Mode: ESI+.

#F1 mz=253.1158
84.0813[2] = C5H10N+,86.0970[4] = C5H12N+,110.0715[15],113.9653[3],116.0708[2] = C5H10NO2+,120.0810[11] = C8H10N+,121.0400[2] = C6H5N2O+,131.9759[1],136.0757[3] = C8H10NO+,139.0501[3] = C6H7N2O2+,151.0864[1] = C8H11N2O+,156.0766[4],162.0932[1],165.0550[2] = C9H9O3+,165.0999[4] = C7H14N2NaO+,166.0848[2] = C7H13NNaO2+,167.0680[3] = C7H12NaO3+,182.0811[4] = C9H12NO3+,193.0982[2] = C10H13N2O2+,195.0650[2],195.0787[1],195.1136[3] = C10H15N2O2+,232.0275[2],235.0713[8],235.1203[6],236.0773[1],236.1281[1],253.1157[100] = C10H18N2NaO4+ (precursor)
Interpretation: Ion formula probably C10H18N2NaO4+. Another ion of the same compound would help confirm this. RT = 36 s

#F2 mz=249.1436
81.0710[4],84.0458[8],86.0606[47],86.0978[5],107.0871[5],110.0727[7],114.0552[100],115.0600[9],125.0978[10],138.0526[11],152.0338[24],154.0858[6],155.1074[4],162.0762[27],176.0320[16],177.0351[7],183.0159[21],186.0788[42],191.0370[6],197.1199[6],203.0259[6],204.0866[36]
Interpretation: Mass differences fit C2H7N to 204.0866. Fragments with one fitting formula: 114.0552 C5H8NO2+, 86.0606 C4H8NO+. RT = 52 s

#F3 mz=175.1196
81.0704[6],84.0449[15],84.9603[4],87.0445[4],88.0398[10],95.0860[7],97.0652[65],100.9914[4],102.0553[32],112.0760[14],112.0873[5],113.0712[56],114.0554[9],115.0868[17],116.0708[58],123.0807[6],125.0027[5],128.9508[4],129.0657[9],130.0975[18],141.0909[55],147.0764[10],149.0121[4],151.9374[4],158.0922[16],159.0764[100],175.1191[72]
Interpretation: Ion C6H15N4O2+, likely [M+H]+ of C6H14N4O2; structure open. RT = 44 s

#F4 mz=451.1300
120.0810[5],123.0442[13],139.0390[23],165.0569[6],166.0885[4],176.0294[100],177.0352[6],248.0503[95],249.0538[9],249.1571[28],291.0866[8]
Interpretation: Mass differences fit C8H13NO5 to 248.0503. Fragments with one fitting formula: 139.0390 C7H7O3+, 123.0442 C7H7O2+, 120.0810 C8H10N+. RT = 54 s

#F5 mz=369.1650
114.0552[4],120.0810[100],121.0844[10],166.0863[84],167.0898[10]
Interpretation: Mass differences fit C8H13NO5 to 166.0863. Fragments with one fitting formula: 120.0810 C8H10N+. RT = 36 s

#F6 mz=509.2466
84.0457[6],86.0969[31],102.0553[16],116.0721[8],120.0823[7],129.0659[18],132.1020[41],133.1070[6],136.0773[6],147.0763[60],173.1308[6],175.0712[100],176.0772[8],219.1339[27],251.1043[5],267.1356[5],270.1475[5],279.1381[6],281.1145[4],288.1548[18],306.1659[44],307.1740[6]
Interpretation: Mass differences fit C8H13NO5 to 306.1659. Fragments with one fitting formula: 147.0763 C5H11N2O3+, 132.1020 C6H14NO2+, 129.0659 C5H9N2O2+, 102.0553 C4H8NO2+, 86.0969 C5H12N+. RT = 45 s

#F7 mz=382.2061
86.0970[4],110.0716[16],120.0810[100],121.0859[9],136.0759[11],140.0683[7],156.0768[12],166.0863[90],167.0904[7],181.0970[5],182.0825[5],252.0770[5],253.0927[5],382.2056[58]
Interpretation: Fragments with one fitting formula: 156.0768 C6H10N3O2+, 136.0759 C8H10NO+, 120.0810 C8H10N+. RT = 35 s

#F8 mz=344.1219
84.0458[10],84.0822[26],85.0411[8],86.0970[100] = C5H12N+,90.0555[18] = C3H8NO2+,102.0918[53] = C5H12NO+,110.0717[20] = C5H8N3+,115.0881[9],116.0722[38],118.0865[23] = C5H12NO2+,123.1185[11],129.1023[34] = C6H13N2O+,136.0755[14] = C8H10NO+,140.0683[22],143.1198[16],147.0784[13] = C8H9N3+•,156.0787[9] = C6H15KNO+,159.0765[23] = C6H11N2O3+,161.0946[9],166.0882[8],176.1033[17] = C6H14N3O3+,183.1129[21] = C9H15N2O2+,183.1521[10],185.1676[54],213.1600[22] = C11H21N2O2+,230.1183[10],231.1004[11],344.1216[49] = C12H23KN3O6+ (precursor)
Interpretation: Ion C12H23KN3O6+, likely [M+K]+ of C12H23N3O6; structure open. Another ion of the same compound would help confirm this. RT = 38 s

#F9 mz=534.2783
84.0450[9] = C4H6NO+,86.0969[37] = C5H12N+,102.0565[16],129.0661[22] = C5H9N2O2+,132.1019[40] = C6H14NO2+,147.0764[62] = C5H11N2O3+,173.1304[7],175.0713[100] = C6H11N2O4+,176.0768[6],183.1150[8],201.1264[8],219.1338[33] = C9H19N2O4+,229.1218[5] = C15H17O2+,229.1587[5] = C16H21O+,270.1497[7] = C17H20NO2+,288.1551[20] = C12H22N3O5+,306.1656[47] = C12H24N3O6+,307.1680[8]
Interpretation: Ion formula probably C22H40N5O10+. RT = 45 s

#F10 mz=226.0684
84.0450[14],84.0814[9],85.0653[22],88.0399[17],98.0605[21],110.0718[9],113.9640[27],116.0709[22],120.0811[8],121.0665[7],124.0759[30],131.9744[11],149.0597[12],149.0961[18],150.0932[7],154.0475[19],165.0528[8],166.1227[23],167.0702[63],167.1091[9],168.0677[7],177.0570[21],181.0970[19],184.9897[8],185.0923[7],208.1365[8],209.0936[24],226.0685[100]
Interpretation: The ion is C8H13NNaO5+. Another ion of the same compound would help confirm this. RT = 32 s

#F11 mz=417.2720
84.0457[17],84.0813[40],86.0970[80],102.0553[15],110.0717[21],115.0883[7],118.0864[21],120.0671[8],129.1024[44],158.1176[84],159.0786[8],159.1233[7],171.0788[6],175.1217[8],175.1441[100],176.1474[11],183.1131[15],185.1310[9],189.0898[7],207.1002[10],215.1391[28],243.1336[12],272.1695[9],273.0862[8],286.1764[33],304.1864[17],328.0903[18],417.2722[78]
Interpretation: Fragments with one fitting formula: 129.1024 C6H13N2O+, 118.0864 C5H12NO2+, 102.0553 C4H8NO2+, 86.0970 C5H12N+, 84.0813 C5H10N+. RT = 53 s

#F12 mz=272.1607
81.0713[11],84.0458[20],84.0813[26] = C5H10N+,85.0410[11],86.0970[89] = C5H12N+,99.0454[9],110.0728[10],113.0726[23],114.0565[9],116.0708[100] = C5H10NO2+,127.0883[15],129.1040[24],132.1037[11],141.0659[14] = C6H9N2O2+,142.0516[12],155.0837[23],157.1358[39],173.0921[51] = C7H13N2O3+,177.0677[35],185.1286[18] = C9H17N2O2+,201.1268[10],209.1319[11],211.1472[18],227.1058[9],229.0816[18],231.0351[11],255.1337[16] = C12H19N2O4+,257.1490[25]
Interpretation: Ion C12H22N3O4+, likely [M+H]+ of C12H21N3O4; structure open. A better scan would help confirm this. RT = 40 s

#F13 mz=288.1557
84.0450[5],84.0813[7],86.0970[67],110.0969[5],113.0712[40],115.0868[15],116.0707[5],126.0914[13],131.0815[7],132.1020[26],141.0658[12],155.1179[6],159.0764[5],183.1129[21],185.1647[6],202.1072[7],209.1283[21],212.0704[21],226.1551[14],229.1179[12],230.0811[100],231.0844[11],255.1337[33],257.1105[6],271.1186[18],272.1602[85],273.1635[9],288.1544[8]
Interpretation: The ion is C12H22N3O5+. Another ion of the same compound would help confirm this. RT = 43 s

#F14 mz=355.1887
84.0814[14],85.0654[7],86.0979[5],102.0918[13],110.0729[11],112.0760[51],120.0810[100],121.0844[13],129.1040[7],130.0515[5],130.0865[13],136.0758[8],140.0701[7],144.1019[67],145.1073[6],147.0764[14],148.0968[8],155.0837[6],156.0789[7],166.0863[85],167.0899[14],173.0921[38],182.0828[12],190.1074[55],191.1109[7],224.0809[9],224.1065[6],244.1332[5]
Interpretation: Fragments with one fitting formula: 148.0968 C6H14NO3+, 147.0764 C5H11N2O3+, 136.0758 C8H10NO+, 130.0865 C6H12NO2+, 120.0810 C8H10N+, 112.0760 C6H10NO+, 102.0918 C5H12NO+, 85.0654 C5H9O+, 84.0814 C5H10N+. RT = 34 s

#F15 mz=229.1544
84.0814[8] = C5H10N+,86.0970[68] = C5H12N+,87.1002[4],95.0496[14] = C6H7O+,112.0760[16] = C6H10NO+,113.0600[7] = C6H9O2+,116.0709[100] = C5H10NO2+,117.0742[6],126.0915[23] = C7H12NO+,169.0859[47] = C9H13O3+,170.0894[6],187.0278[4],229.1545[17] = C11H21N2O3+ (precursor)
Interpretation: Ion C11H21N2O3+, likely [M+H]+ of C11H20N2O3; structure open. Class: Carboxylic acids and derivatives. A better scan would help confirm this. RT = 35 s

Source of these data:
Source given for the study: Homo sapiens
Instrument: Q Exactive
Preparation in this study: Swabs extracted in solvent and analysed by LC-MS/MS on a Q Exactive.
Material: car surface swab
Area: driver
Title: MS Group 3 through 3
